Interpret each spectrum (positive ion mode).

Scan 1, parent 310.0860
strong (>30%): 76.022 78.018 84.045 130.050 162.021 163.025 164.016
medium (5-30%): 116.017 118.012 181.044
Precursor loses C5H7NO3 to 181.044. By mass alone: 130.050 C5H8NO3+, 84.045 C4H6NO+. No formula scored well. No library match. RT 104 s.

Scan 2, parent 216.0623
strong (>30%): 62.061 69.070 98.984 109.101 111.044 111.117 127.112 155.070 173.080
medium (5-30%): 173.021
Tentatively glycerol-3-phosphoethanolamine, NCCOP(=O)(O)OCC(O)CO (C5H14NO6P, [M+H]+). RT 104 s.
Annotated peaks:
  62.061 = C2H8NO+
  69.070 = C5H9+
  98.984 = H4O4P+
  173.021 = C3H10O6P+ (loss of C2H5N)
Structure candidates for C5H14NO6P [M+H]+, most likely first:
  glycerol-3-phosphoethanolamine, NCCOP(=O)(O)OCC(O)CO (0.69)
  something else (0.31)

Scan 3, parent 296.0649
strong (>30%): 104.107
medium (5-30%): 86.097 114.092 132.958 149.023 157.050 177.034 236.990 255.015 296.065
Tentatively Glycero-3-phosphocholine, C[N+](C)(C)CCOP(=O)([O-])OCC(O)CO (C8H20NO6P, [M+K]+). RT 104 s.
Annotated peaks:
  86.097 = C5H12N+
  104.107 = C5H14NO+
  114.092 = C6H12NO+
  296.065 = C8H20KNO6P+ precursor
Structure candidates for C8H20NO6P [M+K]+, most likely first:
  Glycero-3-phosphocholine, C[N+](C)(C)CCOP(=O)([O-])OCC(O)CO (0.56)
  something else (0.44)

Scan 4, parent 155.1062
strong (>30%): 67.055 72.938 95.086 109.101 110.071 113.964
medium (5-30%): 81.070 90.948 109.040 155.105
C9H15O2+; most likely C9H14O2 as [M+H]+. No structure assigned. RT 105 s.

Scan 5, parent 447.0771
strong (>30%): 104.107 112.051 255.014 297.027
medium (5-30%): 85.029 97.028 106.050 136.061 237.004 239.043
By mass alone: 106.050 C3H8NO3+, 104.107 C5H14NO+, 97.028 C5H5O2+, 85.029 C4H5O2+. No formula scored well. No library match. RT 105 s.

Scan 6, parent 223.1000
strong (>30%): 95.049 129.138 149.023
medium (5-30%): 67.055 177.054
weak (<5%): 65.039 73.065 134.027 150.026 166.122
By mass alone: 67.055 C5H7+. No formula scored well. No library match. RT 108 s.

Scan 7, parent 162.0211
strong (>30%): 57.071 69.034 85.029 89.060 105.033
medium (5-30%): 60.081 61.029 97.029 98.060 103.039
Tentative composition C5H8NO3S+. Another ion of the same compound would help confirm this. RT 109 s.
Annotated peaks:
  61.029 = C2H5O2+
  69.034 = C4H5O+ (loss of CH3NO2S)
  85.029 = C4H5O2+ (loss of CH3NOS)
  97.029 = C5H5O2+ (loss of H3NOS)
  98.060 = C5H8NO+ (loss of O2S)
  103.039 = C4H7O3+ (loss of CHNS)

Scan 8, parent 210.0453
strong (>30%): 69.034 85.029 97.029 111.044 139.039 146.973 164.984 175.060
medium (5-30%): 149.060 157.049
By mass alone: 85.029 C4H5O2+, 69.034 C4H5O+. No formula scored well. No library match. RT 109 s.

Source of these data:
Listed for the study as a whole: Bacteria, Fungi
MS platform: Q Exactive Plus
Material: building material coupon swab
Setting: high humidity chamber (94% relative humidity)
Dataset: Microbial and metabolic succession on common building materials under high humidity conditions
